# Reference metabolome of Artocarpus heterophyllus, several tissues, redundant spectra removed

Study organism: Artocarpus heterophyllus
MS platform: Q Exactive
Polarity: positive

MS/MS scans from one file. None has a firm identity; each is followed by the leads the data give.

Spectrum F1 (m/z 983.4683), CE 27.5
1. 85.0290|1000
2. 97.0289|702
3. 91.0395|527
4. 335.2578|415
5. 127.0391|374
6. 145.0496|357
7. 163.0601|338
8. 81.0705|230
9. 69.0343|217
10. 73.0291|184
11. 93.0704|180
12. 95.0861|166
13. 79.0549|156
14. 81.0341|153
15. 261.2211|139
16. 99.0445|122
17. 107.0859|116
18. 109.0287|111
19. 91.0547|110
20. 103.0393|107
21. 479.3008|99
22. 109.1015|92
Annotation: By mass alone: 163.0601 C6H11O5+, 145.0496 C6H9O4+, 127.0391 C6H7O3+, 109.1015 C8H13+, 109.0287 C6H5O2+, 107.0859 C8H11+, 103.0393 C4H7O3+, 99.0445 C5H7O2+, 97.0289 C5H5O2+, 95.0861 C7H11+, 93.0704 C7H9+, 91.0547 C7H7+, 91.0395 C3H7O3+, 85.0290 C4H5O2+, 81.0705 C6H9+, 81.0341 C5H5O+. Possible markers: 163.0601 (hexose oxonium).

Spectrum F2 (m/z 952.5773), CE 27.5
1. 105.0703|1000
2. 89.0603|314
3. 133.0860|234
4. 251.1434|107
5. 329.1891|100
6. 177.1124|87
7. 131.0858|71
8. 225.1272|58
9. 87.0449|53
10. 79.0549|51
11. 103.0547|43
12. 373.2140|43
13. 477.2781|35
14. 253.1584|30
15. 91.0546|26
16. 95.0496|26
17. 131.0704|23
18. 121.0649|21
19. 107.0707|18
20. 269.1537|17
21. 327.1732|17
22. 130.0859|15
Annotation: By mass alone: 133.0860 C6H13O3+, 131.0858 C10H11+, 105.0703 C8H9+, 89.0603 C4H9O2+. Possible markers: 133.0860 (polyethylene glycol unit), 89.0603 (polyethylene glycol unit).

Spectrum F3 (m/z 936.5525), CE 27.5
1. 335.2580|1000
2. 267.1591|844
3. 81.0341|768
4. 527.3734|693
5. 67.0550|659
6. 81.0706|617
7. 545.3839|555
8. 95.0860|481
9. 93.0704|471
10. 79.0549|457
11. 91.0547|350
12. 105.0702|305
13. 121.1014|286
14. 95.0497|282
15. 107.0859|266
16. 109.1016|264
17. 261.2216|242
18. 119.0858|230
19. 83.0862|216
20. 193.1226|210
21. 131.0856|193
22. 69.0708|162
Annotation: By mass alone: 131.0856 C10H11+, 121.1014 C9H13+, 119.0858 C9H11+, 109.1016 C8H13+, 107.0859 C8H11+, 105.0702 C8H9+, 95.0860 C7H11+, 95.0497 C6H7O+, 93.0704 C7H9+, 91.0547 C7H7+, 81.0341 C5H5O+, 79.0549 C6H7+. Possible markers: 91.0547 (benzyl or tropylium).

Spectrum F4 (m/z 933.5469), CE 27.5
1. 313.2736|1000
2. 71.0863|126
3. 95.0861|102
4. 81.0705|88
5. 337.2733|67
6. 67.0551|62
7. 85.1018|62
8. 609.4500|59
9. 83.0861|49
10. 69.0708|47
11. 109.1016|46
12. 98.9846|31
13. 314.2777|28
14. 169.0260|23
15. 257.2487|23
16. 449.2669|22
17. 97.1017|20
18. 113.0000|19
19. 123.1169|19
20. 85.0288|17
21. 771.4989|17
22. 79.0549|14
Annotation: By mass alone: 95.0861 C7H11+, 85.1018 C6H13+, 81.0705 C6H9+.

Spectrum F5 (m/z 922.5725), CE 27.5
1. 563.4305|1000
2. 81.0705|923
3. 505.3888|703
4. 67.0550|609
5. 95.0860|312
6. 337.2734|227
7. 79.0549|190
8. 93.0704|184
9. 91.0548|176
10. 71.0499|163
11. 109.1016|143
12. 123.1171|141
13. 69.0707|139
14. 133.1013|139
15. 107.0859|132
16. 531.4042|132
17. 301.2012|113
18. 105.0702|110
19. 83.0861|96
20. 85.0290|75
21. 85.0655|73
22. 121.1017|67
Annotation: By mass alone: 133.1013 C10H13+, 123.1171 C9H15+, 121.1017 C9H13+, 109.1016 C8H13+, 107.0859 C8H11+, 105.0702 C8H9+, 95.0860 C7H11+, 93.0704 C7H9+, 91.0548 C7H7+, 85.0290 C4H5O2+, 83.0861 C6H11+. Possible markers: 91.0548 (benzyl or tropylium).

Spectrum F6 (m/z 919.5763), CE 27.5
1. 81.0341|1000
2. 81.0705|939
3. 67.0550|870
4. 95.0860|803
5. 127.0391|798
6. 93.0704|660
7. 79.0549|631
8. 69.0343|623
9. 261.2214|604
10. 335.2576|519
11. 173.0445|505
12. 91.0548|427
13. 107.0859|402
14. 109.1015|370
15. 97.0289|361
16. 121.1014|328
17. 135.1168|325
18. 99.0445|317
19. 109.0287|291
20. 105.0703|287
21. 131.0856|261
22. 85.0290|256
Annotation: By mass alone: 135.1168 C10H15+, 131.0856 C10H11+, 127.0391 C6H7O3+, 121.1014 C9H13+, 109.1015 C8H13+, 109.0287 C6H5O2+, 107.0859 C8H11+, 105.0703 C8H9+, 99.0445 C5H7O2+, 97.0289 C5H5O2+, 95.0860 C7H11+, 93.0704 C7H9+, 91.0548 C7H7+, 85.0290 C4H5O2+. Possible markers: 91.0548 (benzyl or tropylium).

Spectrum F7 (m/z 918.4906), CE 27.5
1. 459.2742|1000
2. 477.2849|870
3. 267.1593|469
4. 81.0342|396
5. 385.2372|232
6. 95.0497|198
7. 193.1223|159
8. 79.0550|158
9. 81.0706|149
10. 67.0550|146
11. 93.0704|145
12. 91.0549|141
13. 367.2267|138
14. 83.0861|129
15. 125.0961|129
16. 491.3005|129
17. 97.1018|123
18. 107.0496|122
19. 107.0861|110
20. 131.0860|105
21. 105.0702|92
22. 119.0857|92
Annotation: By mass alone: 131.0860 C10H11+, 125.0961 C8H13O+, 119.0857 C9H11+, 107.0861 C8H11+, 107.0496 C7H7O+, 105.0702 C8H9+, 97.1018 C7H13+, 95.0497 C6H7O+, 93.0704 C7H9+, 83.0861 C6H11+.

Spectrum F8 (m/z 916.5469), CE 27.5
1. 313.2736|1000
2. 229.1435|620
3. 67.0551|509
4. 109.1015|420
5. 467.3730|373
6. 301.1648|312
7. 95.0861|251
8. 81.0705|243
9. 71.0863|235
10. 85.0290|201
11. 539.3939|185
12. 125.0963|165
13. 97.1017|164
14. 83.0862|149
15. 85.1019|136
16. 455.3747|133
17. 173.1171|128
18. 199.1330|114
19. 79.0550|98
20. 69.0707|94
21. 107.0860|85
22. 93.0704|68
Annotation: By mass alone: 173.1171 C9H17O3+, 125.0963 C8H13O+, 109.1015 C8H13+, 107.0860 C8H11+, 97.1017 C7H13+, 95.0861 C7H11+, 93.0704 C7H9+, 85.0290 C4H5O2+.

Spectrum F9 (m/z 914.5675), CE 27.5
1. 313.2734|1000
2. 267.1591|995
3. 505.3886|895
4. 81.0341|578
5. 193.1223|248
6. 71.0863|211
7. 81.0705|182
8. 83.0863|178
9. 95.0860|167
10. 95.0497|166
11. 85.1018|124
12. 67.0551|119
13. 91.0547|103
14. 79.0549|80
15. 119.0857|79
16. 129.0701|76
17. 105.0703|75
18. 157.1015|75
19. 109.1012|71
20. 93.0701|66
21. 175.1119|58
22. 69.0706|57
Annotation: By mass alone: 157.1015 C12H13+, 129.0701 C10H9+, 119.0857 C9H11+, 109.1012 C8H13+, 105.0703 C8H9+, 95.0860 C7H11+, 95.0497 C6H7O+, 93.0701 C7H9+, 91.0547 C7H7+, 85.1018 C6H13+, 81.0705 C6H9+.

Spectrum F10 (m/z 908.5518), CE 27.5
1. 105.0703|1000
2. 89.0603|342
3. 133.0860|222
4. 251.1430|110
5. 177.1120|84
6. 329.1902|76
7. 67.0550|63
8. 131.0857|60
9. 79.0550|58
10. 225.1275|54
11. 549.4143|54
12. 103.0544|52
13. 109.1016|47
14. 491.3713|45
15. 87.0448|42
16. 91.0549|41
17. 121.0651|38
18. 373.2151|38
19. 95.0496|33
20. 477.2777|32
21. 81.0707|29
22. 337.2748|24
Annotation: By mass alone: 133.0860 C6H13O3+, 131.0857 C10H11+, 105.0703 C8H9+, 103.0544 C8H7+, 89.0603 C4H9O2+. Possible markers: 133.0860 (polyethylene glycol unit), 89.0603 (polyethylene glycol unit).

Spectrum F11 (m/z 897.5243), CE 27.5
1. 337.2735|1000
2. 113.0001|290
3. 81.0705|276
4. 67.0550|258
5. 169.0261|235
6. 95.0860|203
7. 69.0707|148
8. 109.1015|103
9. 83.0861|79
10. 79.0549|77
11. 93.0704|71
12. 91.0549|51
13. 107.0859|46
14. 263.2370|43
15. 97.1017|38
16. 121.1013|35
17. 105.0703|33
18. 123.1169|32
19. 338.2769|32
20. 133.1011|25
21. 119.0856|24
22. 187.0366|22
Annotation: By mass alone: 109.1015 C8H13+, 95.0860 C7H11+, 93.0704 C7H9+, 91.0549 C7H7+, 83.0861 C6H11+.

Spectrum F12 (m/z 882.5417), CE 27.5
1. 523.3996|1000 C31H55O6+
2. 313.2738|338 C19H37O3+
3. 81.0342|326 C5H5O+
4. 211.1331|281 C12H19O3+
5. 285.1700|251 C15H25O5+
6. 193.1225|202 C12H17O2+
7. 81.0705|170 C6H9+
8. 85.0291|141 C4H5O2+
9. 71.0864|127 C5H11+
10. 83.0862|124 C6H11+
11. 67.0551|119 C5H7+
12. 95.0861|119 C7H11+
13. 95.0497|106 C6H7O+
14. 91.0547|97 C7H7+
15. 105.0704|88 C8H9+
16. 119.0860|79 C9H11+
17. 175.1122|73 C12H15O+
18. 267.1591|71 C15H23O4+
19. 85.1019|70 C6H13+
20. 93.0705|61 C7H9+
21. 157.1015|61 C12H13+
22. 505.3887|61 C31H53O5+
Annotation: C43H80NO17+; most likely C43H76O17 as [M+NH4]+. No structure assigned.

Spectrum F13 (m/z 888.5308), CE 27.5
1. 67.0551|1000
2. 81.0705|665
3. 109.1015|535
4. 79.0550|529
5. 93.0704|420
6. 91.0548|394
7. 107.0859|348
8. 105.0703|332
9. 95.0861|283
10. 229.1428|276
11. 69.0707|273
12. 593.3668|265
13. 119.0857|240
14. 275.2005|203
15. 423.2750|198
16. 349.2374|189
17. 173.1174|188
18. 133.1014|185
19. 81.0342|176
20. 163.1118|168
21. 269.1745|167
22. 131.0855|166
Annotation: By mass alone: 173.1174 C9H17O3+, 163.1118 C11H15O+, 133.1014 C10H13+, 131.0855 C10H11+, 119.0857 C9H11+, 109.1015 C8H13+, 107.0859 C8H11+, 105.0703 C8H9+, 95.0861 C7H11+, 93.0704 C7H9+, 91.0548 C7H7+. Possible markers: 91.0548 (benzyl or tropylium).

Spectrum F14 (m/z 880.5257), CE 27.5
1. 521.3837|1000 C31H53O6+
2. 313.2736|849 C19H37O3+
3. 283.1539|785 C15H23O5+
4. 227.1278|535 C12H19O4+
5. 163.1118|515 C11H15O+
6. 135.1169|350 C10H15+
7. 95.0860|314 C7H11+
8. 93.0704|212 C7H9+
9. 145.1012|203 C11H13+
10. 71.0863|179 C5H11+
11. 107.0859|169 C8H11+
12. 81.0705|165 C6H9+
13. 67.0550|147 C5H7+
14. 85.1018|123 C6H13+
15. 79.0549|122 C6H7+
16. 83.0861|98 C6H11+
17. 181.1223|89 C11H17O2+
18. 121.1014|79 C9H13+
19. 119.0856|71 C9H11+
20. 69.0706|69 C5H9+
21. 109.1014|59 C8H13+
22. 117.0702|52 C9H9+
Annotation: C43H78NO17+; most likely C43H74O17 as [M+NH4]+. No structure assigned.

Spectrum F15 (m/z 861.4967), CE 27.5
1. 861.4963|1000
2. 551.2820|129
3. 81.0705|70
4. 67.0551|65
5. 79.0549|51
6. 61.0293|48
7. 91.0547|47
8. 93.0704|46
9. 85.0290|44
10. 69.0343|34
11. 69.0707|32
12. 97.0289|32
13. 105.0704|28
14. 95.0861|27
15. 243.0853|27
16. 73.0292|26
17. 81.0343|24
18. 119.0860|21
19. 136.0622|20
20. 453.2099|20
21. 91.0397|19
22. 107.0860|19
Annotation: By mass alone: 136.0622 C5H6N5+, 119.0860 C9H11+, 107.0860 C8H11+, 105.0704 C8H9+, 97.0289 C5H5O2+, 95.0861 C7H11+, 93.0704 C7H9+, 91.0547 C7H7+, 85.0290 C4H5O2+, 81.0705 C6H9+. Possible markers: 136.0622 (protonated adenine), 91.0547 (benzyl or tropylium).

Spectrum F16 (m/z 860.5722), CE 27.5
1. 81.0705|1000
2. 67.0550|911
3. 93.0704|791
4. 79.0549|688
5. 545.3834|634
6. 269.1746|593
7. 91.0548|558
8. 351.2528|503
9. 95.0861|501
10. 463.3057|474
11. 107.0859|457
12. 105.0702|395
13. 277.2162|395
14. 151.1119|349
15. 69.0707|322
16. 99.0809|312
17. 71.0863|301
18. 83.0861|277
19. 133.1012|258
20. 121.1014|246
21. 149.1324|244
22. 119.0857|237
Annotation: By mass alone: 151.1119 C10H15O+, 149.1324 C11H17+, 133.1012 C10H13+, 121.1014 C9H13+, 119.0857 C9H11+, 107.0859 C8H11+, 105.0702 C8H9+, 99.0809 C6H11O+, 95.0861 C7H11+, 93.0704 C7H9+, 91.0548 C7H7+, 83.0861 C6H11+. Possible markers: 91.0548 (benzyl or tropylium).

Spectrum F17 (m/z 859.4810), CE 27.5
1. 859.4806|1000 precursor
2. 81.0705|98 C6H9+
3. 67.0550|84 C5H7+
4. 549.2659|79
5. 93.0704|68 C7H9+
6. 79.0549|65 C6H7+
7. 551.2824|61 C27H44NaO10+
8. 97.0291|56 C5H5O2+
9. 91.0548|50 C7H7+
10. 69.0707|49 C5H9+
11. 107.0859|47 C8H11+
12. 69.0344|41 C4H5O+
13. 243.0839|41 C9H16NaO6+
14. 85.0290|38 C4H5O2+
15. 95.0861|38 C7H11+
16. 83.0863|34 C6H11+
17. 61.0293|33 C2H5O2+
18. 73.0292|33 C3H5O2+
19. 81.0344|31 C5H5O+
20. 105.0706|30 C8H9+
21. 121.1016|25 C9H13+
22. 91.0397|24 C3H7O3+
Annotation: Tentative composition C45H72NaO14+.

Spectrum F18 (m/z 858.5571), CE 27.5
1. 81.0706|1000 C6H9+
2. 67.0551|840 C5H7+
3. 93.0704|763 C7H9+
4. 79.0549|665 C6H7+
5. 269.1746|571 C15H25O4+
6. 91.0548|564 C7H7+
7. 107.0860|467 C8H11+
8. 463.3051|467 C27H43O6+
9. 95.0861|448 C7H11+
10. 105.0703|401 C8H9+
11. 69.0707|384 C5H9+
12. 119.0856|305 C9H11+
13. 133.1012|281 C10H13+
14. 351.2537|267 C21H35O4+
15. 121.1015|231 C9H13+
16. 131.0856|214 C10H11+
17. 545.3832|208 C33H53O6+
18. 275.2008|205 C18H27O2+
19. 135.1172|203 C10H15+
20. 149.1326|197 C11H17+
21. 83.0862|196 C6H11+
22. 95.0496|196 C6H7O+
Annotation: Tentative composition C45H80NO14+.

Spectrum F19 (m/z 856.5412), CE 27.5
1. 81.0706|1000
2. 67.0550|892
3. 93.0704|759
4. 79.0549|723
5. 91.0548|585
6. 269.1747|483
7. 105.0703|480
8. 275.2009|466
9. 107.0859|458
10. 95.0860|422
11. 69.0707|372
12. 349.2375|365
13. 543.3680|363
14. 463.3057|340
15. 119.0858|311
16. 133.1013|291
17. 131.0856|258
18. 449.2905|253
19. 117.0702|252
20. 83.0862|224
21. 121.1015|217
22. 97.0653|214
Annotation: By mass alone: 133.1013 C10H13+, 131.0856 C10H11+, 121.1015 C9H13+, 119.0858 C9H11+, 117.0702 C9H9+, 107.0859 C8H11+, 105.0703 C8H9+, 97.0653 C6H9O+, 95.0860 C7H11+, 93.0704 C7H9+, 91.0548 C7H7+. Possible markers: 91.0548 (benzyl or tropylium).

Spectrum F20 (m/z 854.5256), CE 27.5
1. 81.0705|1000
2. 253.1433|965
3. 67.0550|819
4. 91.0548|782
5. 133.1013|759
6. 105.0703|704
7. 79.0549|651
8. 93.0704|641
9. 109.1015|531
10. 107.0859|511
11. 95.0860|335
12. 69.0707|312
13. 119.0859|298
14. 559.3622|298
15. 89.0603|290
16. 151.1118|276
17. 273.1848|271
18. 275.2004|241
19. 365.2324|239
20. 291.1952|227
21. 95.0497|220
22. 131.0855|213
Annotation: By mass alone: 151.1118 C10H15O+, 133.1013 C10H13+, 131.0855 C10H11+, 119.0859 C9H11+, 109.1015 C8H13+, 107.0859 C8H11+, 105.0703 C8H9+, 95.0860 C7H11+, 95.0497 C6H7O+, 93.0704 C7H9+, 91.0548 C7H7+, 89.0603 C4H9O2+. Possible markers: 91.0548 (benzyl or tropylium), 89.0603 (polyethylene glycol unit).

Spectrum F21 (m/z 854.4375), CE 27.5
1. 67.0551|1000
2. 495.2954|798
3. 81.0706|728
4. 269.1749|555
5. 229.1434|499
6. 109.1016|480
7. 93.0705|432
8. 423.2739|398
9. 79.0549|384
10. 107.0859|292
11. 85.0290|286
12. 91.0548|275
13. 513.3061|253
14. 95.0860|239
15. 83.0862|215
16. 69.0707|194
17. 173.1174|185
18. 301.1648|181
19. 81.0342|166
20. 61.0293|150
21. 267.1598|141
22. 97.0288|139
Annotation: By mass alone: 173.1174 C9H17O3+, 109.1016 C8H13+, 107.0859 C8H11+, 97.0288 C5H5O2+, 95.0860 C7H11+, 93.0705 C7H9+, 91.0548 C7H7+, 85.0290 C4H5O2+, 83.0862 C6H11+. Possible markers: 91.0548 (benzyl or tropylium).

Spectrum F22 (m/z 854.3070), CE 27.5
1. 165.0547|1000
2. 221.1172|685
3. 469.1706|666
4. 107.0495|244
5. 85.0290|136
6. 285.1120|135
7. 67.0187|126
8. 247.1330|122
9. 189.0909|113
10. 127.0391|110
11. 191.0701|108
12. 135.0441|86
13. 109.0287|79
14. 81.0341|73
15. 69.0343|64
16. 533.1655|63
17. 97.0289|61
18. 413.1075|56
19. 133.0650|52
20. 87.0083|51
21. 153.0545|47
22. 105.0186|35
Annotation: By mass alone: 127.0391 C6H7O3+, 109.0287 C6H5O2+, 107.0495 C7H7O+, 97.0289 C5H5O2+, 87.0083 C3H3O3+, 85.0290 C4H5O2+.
